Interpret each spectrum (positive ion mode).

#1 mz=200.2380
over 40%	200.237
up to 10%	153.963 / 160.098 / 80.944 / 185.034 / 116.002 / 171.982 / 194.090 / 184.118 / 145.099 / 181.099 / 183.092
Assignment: Ion formula probably C13H30N+. Retention 303 s.

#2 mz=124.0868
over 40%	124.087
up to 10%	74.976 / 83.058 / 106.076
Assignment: Ion formula C6H10N3+; adduct and structure open. This scan alone may not settle the call. Retention 321 s.

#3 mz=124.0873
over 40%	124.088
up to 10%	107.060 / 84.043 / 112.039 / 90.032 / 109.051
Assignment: Likely formula C6H9N3 ([M+H]+, ion C6H10N3+). Retention 325 s.

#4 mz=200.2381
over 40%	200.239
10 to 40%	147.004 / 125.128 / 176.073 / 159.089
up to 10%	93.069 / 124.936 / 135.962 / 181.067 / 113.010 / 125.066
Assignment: Ion formula probably C13H30N+. Retention 308 s.

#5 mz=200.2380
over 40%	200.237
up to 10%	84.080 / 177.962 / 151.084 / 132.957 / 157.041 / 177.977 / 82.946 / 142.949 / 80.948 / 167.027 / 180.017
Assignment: Ion formula probably C13H30N+. Retention 310 s.

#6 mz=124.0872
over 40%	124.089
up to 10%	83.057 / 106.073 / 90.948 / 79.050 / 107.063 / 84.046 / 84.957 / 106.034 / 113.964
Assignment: Ion formula C6H10N3+; adduct and structure open. This scan alone may not settle the call. Retention 303 s.

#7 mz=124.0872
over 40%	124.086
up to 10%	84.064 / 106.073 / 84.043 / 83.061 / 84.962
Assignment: Ion formula C6H10N3+; adduct and structure open. Retention 316 s.

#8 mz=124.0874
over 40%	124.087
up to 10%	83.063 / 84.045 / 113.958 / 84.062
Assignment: Ion formula probably C6H10N3+. Retention 303 s.

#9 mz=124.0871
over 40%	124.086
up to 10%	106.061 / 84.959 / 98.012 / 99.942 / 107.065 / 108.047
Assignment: Ion formula C6H10N3+; adduct and structure open. This scan alone may not settle the call. Retention 304 s.

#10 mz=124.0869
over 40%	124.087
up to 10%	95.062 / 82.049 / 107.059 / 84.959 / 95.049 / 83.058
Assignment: Ion formula probably C6H10N3+. This scan alone may not settle the call. Retention 307 s.

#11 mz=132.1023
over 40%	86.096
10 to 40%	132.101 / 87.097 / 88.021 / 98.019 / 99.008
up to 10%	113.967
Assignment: Likely formula C6H13NO2 ([M+H]+, ion C6H14NO2+). Likely class: Carboxylic acids and derivatives. This scan alone may not settle the call. Retention 320 s.
Peak assignments: 86.096 C5H12N+ (loss of CH2O2)
Ranked candidates for C6H13NO2 [M+H]+: Leucine, CC(C)CC(N)C(=O)O (31%) | not listed (69%)

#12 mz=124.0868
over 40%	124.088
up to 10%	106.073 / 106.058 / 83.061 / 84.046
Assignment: Ion formula C6H10N3+; adduct and structure open. This scan alone may not settle the call. Retention 299 s.

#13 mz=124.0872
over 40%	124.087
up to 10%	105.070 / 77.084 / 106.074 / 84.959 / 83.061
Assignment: Ion formula probably C6H10N3+. Retention 300 s.

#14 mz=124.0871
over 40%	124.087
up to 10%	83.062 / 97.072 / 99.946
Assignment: Ion formula probably C6H10N3+. Retention 323 s.

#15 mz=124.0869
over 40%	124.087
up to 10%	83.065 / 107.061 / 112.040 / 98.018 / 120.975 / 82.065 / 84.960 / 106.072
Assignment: Likely formula C6H9N3 ([M+H]+, ion C6H10N3+). Retention 301 s.

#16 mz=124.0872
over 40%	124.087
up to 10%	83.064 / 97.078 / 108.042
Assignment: Ion formula C6H10N3+; adduct and structure open. Retention 318 s.

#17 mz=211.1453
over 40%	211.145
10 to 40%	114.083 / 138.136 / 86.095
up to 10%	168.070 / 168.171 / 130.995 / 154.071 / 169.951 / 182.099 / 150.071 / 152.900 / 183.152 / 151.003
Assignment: Ion formula C11H19N2O2+; adduct and structure open. This scan alone may not settle the call. Retention 326 s.

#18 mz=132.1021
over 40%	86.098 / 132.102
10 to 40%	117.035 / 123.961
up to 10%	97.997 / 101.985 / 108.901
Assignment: Ion formula C6H14NO2+; adduct and structure open. This scan alone may not settle the call. Retention 321 s.

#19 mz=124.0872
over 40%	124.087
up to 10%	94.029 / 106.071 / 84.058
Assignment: Likely formula C6H9N3 ([M+H]+, ion C6H10N3+). Retention 297 s.

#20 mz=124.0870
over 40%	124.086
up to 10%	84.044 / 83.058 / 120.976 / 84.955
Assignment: Ion formula probably C6H10N3+. Retention 324 s.

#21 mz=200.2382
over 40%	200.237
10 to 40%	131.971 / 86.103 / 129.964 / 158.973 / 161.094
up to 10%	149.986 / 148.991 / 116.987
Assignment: Ion formula probably C13H30N+. Retention 298 s.

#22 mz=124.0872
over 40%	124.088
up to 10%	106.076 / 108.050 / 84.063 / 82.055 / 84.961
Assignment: Likely formula C6H9N3 ([M+H]+, ion C6H10N3+). Retention 309 s.

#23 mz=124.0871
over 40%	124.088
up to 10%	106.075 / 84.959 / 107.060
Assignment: Likely formula C6H9N3 ([M+H]+, ion C6H10N3+). Retention 305 s.

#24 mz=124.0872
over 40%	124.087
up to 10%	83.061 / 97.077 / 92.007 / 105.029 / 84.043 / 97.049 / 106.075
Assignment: Ion formula C6H10N3+; adduct and structure open. Retention 315 s.

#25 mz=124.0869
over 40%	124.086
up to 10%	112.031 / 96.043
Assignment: Ion formula probably C6H10N3+. This scan alone may not settle the call. Retention 311 s.

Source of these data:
Species: Escherichia coli
Mass spectrometer: maXis 4G
Preparation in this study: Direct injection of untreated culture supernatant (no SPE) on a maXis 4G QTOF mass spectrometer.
Method: direct injection, maXis 4G
Extract: untreated, no SPE
Material: culture supernatant
Setting: American Gut bloom isolates
Title: AMG Bloom Attack untreated supernatant
Keywords: bloom, bacteria, cultures
